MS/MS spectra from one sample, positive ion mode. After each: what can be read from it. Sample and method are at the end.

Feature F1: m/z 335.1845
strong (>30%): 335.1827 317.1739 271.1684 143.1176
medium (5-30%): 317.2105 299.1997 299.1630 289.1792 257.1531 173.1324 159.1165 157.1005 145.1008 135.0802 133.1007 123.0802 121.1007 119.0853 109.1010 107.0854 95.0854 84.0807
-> Neutral losses: H2O to 317.1739, 2 H2O to 299.1630, CH2O2 to 289.1792, CH2O2 + H2O to 271.1684. Fragments with one fitting formula: 173.1324 C13H17+, 159.1165 C12H15+, 157.1005 C12H13+, 143.1176 C7H15N2O+, 135.0802 C9H11O+, 123.0802 C8H11O+, 119.0853 C9H11+, 109.1010 C8H13+, 107.0854 C8H11+, 95.0854 C7H11+, 84.0807 C5H10N+. Possible markers: 84.0807 (lysine or pipecolate immonium). RT = 7.6 min

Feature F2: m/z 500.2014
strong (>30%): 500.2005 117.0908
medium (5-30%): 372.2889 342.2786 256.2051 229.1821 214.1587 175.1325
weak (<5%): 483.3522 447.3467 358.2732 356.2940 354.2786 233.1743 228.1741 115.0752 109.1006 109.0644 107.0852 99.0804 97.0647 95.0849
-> Fragments with one fitting formula: 117.0908 C6H13O2+, 115.0752 C6H11O2+, 107.0852 C8H11+. Candidate ion formulas, none certain: C25H30N3O8+, score 0.15. RT = 7.6 min

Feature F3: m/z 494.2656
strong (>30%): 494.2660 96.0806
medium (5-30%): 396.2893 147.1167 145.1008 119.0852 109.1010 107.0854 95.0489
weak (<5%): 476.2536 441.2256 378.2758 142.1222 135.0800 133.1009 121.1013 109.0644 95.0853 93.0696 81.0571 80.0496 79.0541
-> Neutral losses: H3PO4 to 396.2893. Candidate ion formulas, none certain: C26H41NO6P+, score 0.83. If right, neutral C26H40NO6P, [M+H]+. Assuming C26H41NO6P+: fragments: 396.2893 C26H38NO2+, 147.1167 C11H15+, 119.0852 C9H11+, 109.1010 C8H13+, 109.0644 C7H9O+, 107.0854 C8H11+, 96.0806 C6H10N+, 95.0489 C6H7O+, 93.0696 C7H9+, 79.0541 C6H7+. RT = 7.7 min

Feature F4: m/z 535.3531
strong (>30%): 535.3522 [C33H47N2O4+ (precursor)] 491.3625 [C32H47N2O2+]
medium (5-30%): 503.3227 256.2062 [C18H26N+] 229.1818 [C16H23N+•] 214.1587 [C15H20N+]
weak (<5%): 475.3259 324.2691 [C23H34N+] 145.1014
-> Tentative composition C33H47N2O4+. Confidence 0.85. RT = 7.7 min

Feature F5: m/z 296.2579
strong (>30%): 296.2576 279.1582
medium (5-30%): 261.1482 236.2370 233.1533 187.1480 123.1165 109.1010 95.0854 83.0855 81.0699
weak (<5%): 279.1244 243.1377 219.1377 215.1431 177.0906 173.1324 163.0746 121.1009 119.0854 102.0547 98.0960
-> Neutral losses: C2H4O2 to 236.2370. Fragments with one fitting formula: 123.1165 C9H15+, 109.1010 C8H13+, 102.0547 C4H8NO2+, 98.0960 C6H12N+, 95.0854 C7H11+, 83.0855 C6H11+, 81.0699 C6H9+. RT = 7.8 min

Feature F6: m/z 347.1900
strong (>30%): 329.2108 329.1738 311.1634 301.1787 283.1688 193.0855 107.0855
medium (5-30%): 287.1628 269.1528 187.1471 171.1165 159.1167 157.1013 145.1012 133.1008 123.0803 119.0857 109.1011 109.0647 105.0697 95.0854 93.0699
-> Reads as calcium adduct ion (CaC16H34NO2Cl+). Confidence 0.64. RT = 7.8 min

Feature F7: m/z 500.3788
strong (>30%): 175.1327 [C9H19O3+] 117.0908 [C6H13O2+]
medium (5-30%): 483.3539 [C24H51O9+] 291.2165 233.1744 [C12H25O4+] 115.0753 [C6H11O2+] 101.0961 [C6H13O+] 99.0804 [C6H11O+]
weak (<5%): 447.3466 157.1219 145.1006 121.1014 109.1010 97.0647 81.0699
-> [M+NH4]+ of C24H50O9, probably PPG (8), CC(O)COC(C)COC(C)COC(C)COC(C)COC(C)COC(C)COC(C)CO. Class: Organooxygen compounds. Confidence 0.76. RT = 7.8 min.
Candidates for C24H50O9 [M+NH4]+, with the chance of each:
PPG (8), CC(O)COC(C)COC(C)COC(C)COC(C)COC(C)COC(C)COC(C)CO: 76%
OCCCOCCCOCCCOCCCOCCCOCCCOCCCOCCCO: 5%
CC(O)COC(C)COC(C)COC(C)COCC(C)OCC(C)OCC(C)OCC(C)O: 4%
not listed: 15%

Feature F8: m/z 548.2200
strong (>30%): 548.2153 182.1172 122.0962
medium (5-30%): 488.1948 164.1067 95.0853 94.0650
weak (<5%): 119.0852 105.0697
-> Fragments with one fitting formula: 164.1067 C10H14NO+, 122.0962 C8H12N+, 95.0853 C7H11+, 94.0650 C6H8N+. Candidate ion formulas, none certain: C20H38NO16+, score 0.30. RT = 7.9 min

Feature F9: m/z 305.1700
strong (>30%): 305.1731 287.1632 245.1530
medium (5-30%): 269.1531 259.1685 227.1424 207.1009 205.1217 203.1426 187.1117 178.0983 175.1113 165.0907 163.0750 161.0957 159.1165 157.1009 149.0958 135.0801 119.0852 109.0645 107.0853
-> Fragments with one fitting formula: 109.0645 C7H9O+, 107.0853 C8H11+. RT = 7.9 min

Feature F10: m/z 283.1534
strong (>30%): 223.1324 [C13H19O3+] 181.1219 [C11H17O2+] 125.0958 [C8H13O+] 107.0853 [C8H11+]
medium (5-30%): 205.1218 [C13H17O2+] 187.1114 [C13H15O+] 165.0906 [C10H13O2+] 155.1063 [C9H15O2+] 149.0594 [C9H9O2+] 145.1008 141.0543 [C7H9O3+] 139.1114 [C9H15O+] 139.0750 [C8H11O2+] 85.0283 [C4H5O2+] 83.0854 [C6H11+]
weak (<5%): 163.1115 123.0799 121.1009 99.0439 95.0853 83.0490 [C5H7O+] 81.0699
-> Ion C15H23O5+, likely [M+H]+ of C15H22O5; structure open. Confidence 0.89. RT = 7.9 min

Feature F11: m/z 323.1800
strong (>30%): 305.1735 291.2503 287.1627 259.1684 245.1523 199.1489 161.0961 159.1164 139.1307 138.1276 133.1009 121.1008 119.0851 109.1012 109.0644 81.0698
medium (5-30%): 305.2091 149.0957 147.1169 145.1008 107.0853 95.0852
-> Fragments with one fitting formula: 159.1164 C12H15+, 149.0957 C10H13O+, 147.1169 C11H15+, 138.1276 C9H16N+, 119.0851 C9H11+, 109.1012 C8H13+, 109.0644 C7H9O+, 107.0853 C8H11+, 95.0852 C7H11+, 81.0698 C6H9+. RT = 7.9 min

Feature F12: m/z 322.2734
strong (>30%): 322.2730 [C20H36NO2+ (precursor)]
medium (5-30%): 305.1734 290.2469 [C19H32NO+] 287.1632 198.1484 [C11H20NO2+] 138.1274 [C9H16N+]
weak (<5%): 305.1382 304.1934 304.1581 269.1532 259.1692 245.1526 241.1564 203.1057 171.1160 159.1161 [C12H15+] 157.1008 [C12H13+] 145.1006 119.0851 [C9H11+] 109.1007 [C8H13+] 107.0852 [C8H11+] 95.0853 [C7H11+]
-> Ion C20H36NO2+, likely [M+H]+ of C20H35NO2; structure open. Confidence 0.87. RT = 7.9 min.
Candidates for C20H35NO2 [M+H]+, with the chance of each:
CCC(OC)C(C)=CCC(C)C=C1CN2CCCC2C(C)(O)C1: 10%
not listed: 90%

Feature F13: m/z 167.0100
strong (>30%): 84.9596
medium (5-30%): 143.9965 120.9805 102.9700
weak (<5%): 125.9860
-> Reads as calcium adduct ion (CaC3H8N2O2Na+). Confidence 0.86. RT = 7.9 min

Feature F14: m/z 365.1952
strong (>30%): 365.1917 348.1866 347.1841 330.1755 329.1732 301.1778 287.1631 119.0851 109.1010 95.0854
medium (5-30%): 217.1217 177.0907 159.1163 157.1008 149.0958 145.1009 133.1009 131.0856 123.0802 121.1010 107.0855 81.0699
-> Neutral losses: H2O to 347.1841, 2 H2O to 329.1732. Fragments with one fitting formula: 159.1163 C12H15+, 157.1008 C12H13+, 149.0958 C10H13O+, 131.0856 C10H11+, 123.0802 C8H11O+, 119.0851 C9H11+, 109.1010 C8H13+, 107.0855 C8H11+, 95.0854 C7H11+, 81.0699 C6H9+. RT = 7.9 min

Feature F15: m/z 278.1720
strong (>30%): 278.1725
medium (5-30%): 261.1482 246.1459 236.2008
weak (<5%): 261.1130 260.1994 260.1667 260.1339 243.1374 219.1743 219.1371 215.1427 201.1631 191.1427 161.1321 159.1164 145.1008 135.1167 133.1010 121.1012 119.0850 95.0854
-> Neutral losses: CH4O to 246.1459. Fragments with one fitting formula: 135.1167 C10H15+, 95.0854 C7H11+. RT = 7.9 min

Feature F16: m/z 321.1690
strong (>30%): 321.1676 [C18H25O5+ (precursor)] 303.1945 303.1579 [C18H23O4+] 275.1637 [C17H23O3+] 109.1010 [C8H13+]
medium (5-30%): 285.1839 285.1476 [C18H21O3+] 261.1480 [C16H21O3+] 257.1535 [C17H21O2+] 243.1377 [C16H19O2+] 159.1165 [C12H15+] 155.1063 [C9H15O2+] 147.1165 [C11H15+] 145.1009 133.1012 121.1009 119.0852 [C9H11+] 107.0854 [C8H11+] 97.0646 [C6H9O+] 95.0854 [C7H11+] 93.0696 [C7H9+] 81.0698 [C6H9+]
-> Ion C18H25O5+, likely [M+H]+ of C18H24O5; structure open. Confidence 0.89. RT = 7.9 min

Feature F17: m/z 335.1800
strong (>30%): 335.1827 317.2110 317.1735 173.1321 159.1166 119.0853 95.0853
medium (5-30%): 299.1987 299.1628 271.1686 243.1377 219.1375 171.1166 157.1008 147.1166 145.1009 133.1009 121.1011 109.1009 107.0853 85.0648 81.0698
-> Reads as calcium adduct ion (CaC14H33NO3S+). Confidence 0.52. RT = 8.0 min

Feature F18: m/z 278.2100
strong (>30%): 278.2110 [C17H28NO2+ (precursor)] 236.2003 [C15H26NO+]
medium (5-30%): 261.1481 260.1982 260.1658 243.1394 219.1736 [C15H23O+] 215.1431 [C15H19O+] 201.1631 [C15H21+] 173.1322 [C13H17+] 161.1319 [C12H17+] 159.1164 [C12H15+] 151.1114 [C10H15O+] 145.1010 135.1166 [C10H15+] 121.1008 119.0853 [C9H11+] 109.1010 [C8H13+] 107.0853 [C8H11+] 95.0853 [C7H11+] 81.0699 [C6H9+]
weak (<5%): 163.1112 [C11H15O+]
-> Ion C17H28NO2+, likely [M+H]+ of C17H27NO2; structure open. Confidence 0.89. RT = 8.0 min

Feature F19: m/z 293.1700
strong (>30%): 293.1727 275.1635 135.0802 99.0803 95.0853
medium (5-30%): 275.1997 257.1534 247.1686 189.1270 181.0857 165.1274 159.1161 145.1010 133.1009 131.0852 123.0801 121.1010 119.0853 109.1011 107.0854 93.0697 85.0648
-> Fragments with one fitting formula: 165.1274 C11H17O+, 123.0801 C8H11O+, 109.1011 C8H13+, 107.0854 C8H11+, 99.0803 C6H11O+, 95.0853 C7H11+, 93.0697 C7H9+, 85.0648 C5H9O+. RT = 8.0 min

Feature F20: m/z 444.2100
strong (>30%): 234.1120 [C13H16NO3+]
medium (5-30%): 427.1850 [C23H27N2O6+] 173.0958 [C12H13O+] 161.0958 [C11H13O+] 135.0800 [C9H11O+]
weak (<5%): 147.0800 [C10H11O+] 145.1006 100.0392
-> [M+NH4]+ of C23H26N2O6, probably CC(C)(c1ccc(OCC2CNC(=O)O2)cc1)c1ccc(OCC2CNC(=O)O2)cc1. Class: Benzene and substituted derivatives. Confidence 0.73. RT = 8.0 min.
Candidates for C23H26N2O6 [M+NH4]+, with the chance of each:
CC(C)(c1ccc(OCC2CNC(=O)O2)cc1)c1ccc(OCC2CNC(=O)O2)cc1: 73%
not listed: 27%

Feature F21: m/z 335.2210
strong (>30%): 335.2194 [C20H31O4+ (precursor)] 317.2106 [C20H29O3+] 317.1737 299.1993 [C20H27O2+] 299.1630 271.1685 [C18H23O2+] 173.1323 [C13H17+] 159.1165 [C12H15+] 145.1004 133.1008 121.1009 119.0852 [C9H11+] 109.1009 [C8H13+] 109.0646 [C7H9O+] 107.0853 [C8H11+] 105.0697 [C8H9+] 95.0853 [C7H11+] 93.0696 [C7H9+] 81.0698 [C6H9+]
medium (5-30%): 289.1789 [C18H25O3+] 171.1160 [C13H15+] 157.1010 [C12H13+]
-> Tentative composition C20H31O4+. Confidence 0.74. RT = 8.1 min

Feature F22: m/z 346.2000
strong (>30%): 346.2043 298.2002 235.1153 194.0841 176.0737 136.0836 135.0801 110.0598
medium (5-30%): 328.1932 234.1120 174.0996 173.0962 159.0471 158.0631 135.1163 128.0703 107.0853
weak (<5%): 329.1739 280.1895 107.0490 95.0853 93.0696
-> Fragments with one fitting formula: 135.1163 C10H15+, 135.0801 C9H11O+, 128.0703 C6H10NO2+, 110.0598 C6H8NO+, 107.0853 C8H11+. RT = 8.1 min
